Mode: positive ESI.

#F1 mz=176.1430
Dominant (above 50% of base peak): [176.143 [C12H18N+ (precursor)]]
Minor (4-15%): [134.096 [C9H12N+]]
Trace (below 4%): [58.022	63.017	84.090	100.085	108.980	146.095 [C10H12N+]	161.120 [C11H15N+•]]
Call: Ion formula C12H18N+; adduct and structure open. This scan alone may not settle the call. Confidence 0.97. Eluted at 569 s.

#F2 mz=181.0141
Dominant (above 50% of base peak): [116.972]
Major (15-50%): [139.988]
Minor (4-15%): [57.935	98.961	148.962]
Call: Reads as inorganic or metal-containing ion. Confidence 0.80. Eluted at 570 s.

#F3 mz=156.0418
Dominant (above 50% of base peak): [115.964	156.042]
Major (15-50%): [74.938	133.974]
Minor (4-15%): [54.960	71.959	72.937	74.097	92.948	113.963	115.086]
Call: Reads as inorganic or metal-containing ion. Confidence 0.80. Eluted at 571 s.

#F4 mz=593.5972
Dominant (above 50% of base peak): [310.309 [C20H40NO+]]
Major (15-50%): [309.325 [C20H41N2+]	327.336 [C20H43N2O+]]
Minor (4-15%): [311.313]
Call: Likely CCCCCCCCCCCCCCCCCC(=O)NCCNC(=O)CCCCCCCCCCCCCCCCC or a close isomer (C38H76N2O2, [M+H]+). Class: Fatty Acyls. Confidence 0.75. Eluted at 573 s.
Possible structures for C38H76N2O2 [M+H]+ (probability): 0.75 CCCCCCCCCCCCCCCCCC(=O)NCCNC(=O)CCCCCCCCCCCCCCCCC; 0.25 something else

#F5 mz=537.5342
Dominant (above 50% of base peak): [282.278 [C18H36NO+]]
Major (15-50%): [281.294 [C18H37N2+]	299.304 [C18H39N2O+]]
Minor (4-15%): [282.306	283.282]
Call: Tentatively N-[2-(hexadecanoylamino)ethyl]hexadecanamide, CCCCCCCCCCCCCCCC(=O)NCCNC(=O)CCCCCCCCCCCCCCC or a related isomer (C34H68N2O2, [M+H]+). Confidence 0.68. Eluted at 574 s.
Possible structures for C34H68N2O2 [M+H]+ (probability): 0.68 N-[2-(hexadecanoylamino)ethyl]hexadecanamide, CCCCCCCCCCCCCCCC(=O)NCCNC(=O)CCCCCCCCCCCCCCC; 0.32 something else

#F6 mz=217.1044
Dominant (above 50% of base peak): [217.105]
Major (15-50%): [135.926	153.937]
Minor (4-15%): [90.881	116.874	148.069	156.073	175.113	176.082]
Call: Reads as inorganic or metal-containing ion. This scan alone may not settle the call. Confidence 0.78. Eluted at 574 s.

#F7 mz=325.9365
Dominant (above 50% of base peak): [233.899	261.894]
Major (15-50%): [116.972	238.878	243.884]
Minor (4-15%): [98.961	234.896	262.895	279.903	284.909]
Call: Reads as inorganic or metal-containing ion. Confidence 0.80. Eluted at 575 s.

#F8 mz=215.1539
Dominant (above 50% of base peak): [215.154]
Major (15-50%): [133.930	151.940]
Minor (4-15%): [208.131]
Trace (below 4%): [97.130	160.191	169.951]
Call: Reads as inorganic or metal-containing ion. Confidence 0.80. Eluted at 575 s.

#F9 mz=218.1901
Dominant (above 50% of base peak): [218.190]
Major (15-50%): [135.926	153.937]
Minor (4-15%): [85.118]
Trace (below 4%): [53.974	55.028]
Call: Best ion formula, uncertain: C15H24N+. Eluted at 576 s.

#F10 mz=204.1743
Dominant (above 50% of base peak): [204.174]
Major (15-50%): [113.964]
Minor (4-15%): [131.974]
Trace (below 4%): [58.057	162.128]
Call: Best ion formula, uncertain: C14H22N+. This scan alone may not settle the call. Eluted at 576 s.

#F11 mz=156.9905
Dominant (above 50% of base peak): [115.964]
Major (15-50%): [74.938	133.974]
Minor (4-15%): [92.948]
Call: Reads as inorganic or metal-containing ion. Confidence 0.80. Eluted at 577 s.

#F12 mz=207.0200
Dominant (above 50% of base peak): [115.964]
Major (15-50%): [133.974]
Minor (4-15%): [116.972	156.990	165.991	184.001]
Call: Reads as inorganic or metal-containing ion. This scan alone may not settle the call. Confidence 0.76. Eluted at 577 s.

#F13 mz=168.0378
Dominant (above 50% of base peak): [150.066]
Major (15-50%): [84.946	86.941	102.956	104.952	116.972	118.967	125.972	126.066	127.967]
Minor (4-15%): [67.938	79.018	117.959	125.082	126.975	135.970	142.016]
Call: Reads as inorganic or metal-containing ion. This scan alone may not settle the call. Confidence 0.78. Eluted at 579 s.

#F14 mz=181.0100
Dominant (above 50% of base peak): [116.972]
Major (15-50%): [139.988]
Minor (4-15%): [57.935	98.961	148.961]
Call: Reads as inorganic or metal-containing ion. Confidence 0.80. Eluted at 580 s.

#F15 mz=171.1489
Dominant (above 50% of base peak): [72.045 [C3H6NO+]	89.071 [C3H9N2O+]	171.149 [C9H19N2O+ (precursor)]]
Major (15-50%): [72.937	116.971]
Minor (4-15%): [83.086 [C6H11+]	139.987	147.969]
Trace (below 4%): [69.070 [C5H9+]	90.948	106.942	108.906	128.143 [C8H18N+]]
Call: Tentatively 3-Cyclohexyl-1,1-dimethylurea, CN(C)C(=O)NC1CCCCC1 (C9H18N2O, [M+H]+). Confidence 0.58. Eluted at 580 s.
Possible structures for C9H18N2O [M+H]+ (probability): 0.58 3-Cyclohexyl-1,1-dimethylurea, CN(C)C(=O)NC1CCCCC1; 0.42 something else

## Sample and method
Organism: Rattus
Acquired on: Q Exactive
Preparation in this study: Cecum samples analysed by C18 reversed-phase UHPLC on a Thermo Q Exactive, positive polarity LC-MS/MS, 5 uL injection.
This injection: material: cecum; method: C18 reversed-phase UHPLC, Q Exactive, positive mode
Data set: SEED - Rat Cecum
Keywords: SEED, CMI, rat, cecum
Accession: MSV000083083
